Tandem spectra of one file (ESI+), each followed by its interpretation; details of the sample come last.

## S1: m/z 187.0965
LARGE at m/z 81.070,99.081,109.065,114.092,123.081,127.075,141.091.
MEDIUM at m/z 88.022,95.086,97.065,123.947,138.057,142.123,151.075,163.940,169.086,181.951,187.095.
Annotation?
C9H15O4+; most likely C9H14O4 as [M+H]+. No structure assigned. RT = 48 s.
Assigned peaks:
- 81.070: C6H9+
- 95.086: C7H11+ (loss of C2H4O4)
- 97.065: C6H9O+ (loss of C3H6O3)
- 99.081: C6H11O+ (loss of C3H4O3)
- 109.065: C7H9O+ (loss of C2H6O3)
- 123.081: C8H11O+ (loss of CH2O2 + H2O)
- 127.075: C7H11O2+ (loss of C2H4O2)
- 141.091: C8H13O2+ (loss of CH2O2)
- 151.075: C9H11O2+ (loss of 2 H2O)
- 169.086: C9H13O3+ (loss of H2O)
- 187.095: C9H15O4+ precursor

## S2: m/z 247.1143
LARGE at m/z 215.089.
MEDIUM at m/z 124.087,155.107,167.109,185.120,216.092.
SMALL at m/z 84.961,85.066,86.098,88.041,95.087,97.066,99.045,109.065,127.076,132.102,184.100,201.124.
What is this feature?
Losses from the precursor: CH4O to 215.089. Small ions: 109.065 C7H9O+. RT = 47 s

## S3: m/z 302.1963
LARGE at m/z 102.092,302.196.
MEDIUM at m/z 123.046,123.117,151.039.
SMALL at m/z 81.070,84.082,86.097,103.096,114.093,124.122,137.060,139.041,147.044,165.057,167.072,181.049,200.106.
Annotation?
[M+H]+ of C15H27NO5, probably CC1(C)CC(OC(=O)CCC(=O)O)CC(C)(C)N1CCO. RT = 47 s.
Assigned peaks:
- 81.070: C6H9+
- 86.097: C5H12N+
- 102.092: C5H12NO+
- 123.117: C9H15+
- 137.060: C8H9O2+
- 147.044: C9H7O2+
- 151.039: C8H7O3+
- 302.196: C15H28NO5+ precursor
Structure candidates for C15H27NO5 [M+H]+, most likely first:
- CC1(C)CC(OC(=O)CCC(=O)O)CC(C)(C)N1CCO 0.70
- other 0.30

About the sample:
Listed for the study as a whole: Homo sapiens, environmental samples
Instrument: Orbitrap (Q-Exactive)
Preparation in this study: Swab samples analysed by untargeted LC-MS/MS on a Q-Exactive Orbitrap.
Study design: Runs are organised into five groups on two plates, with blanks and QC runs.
Run details: material: swab
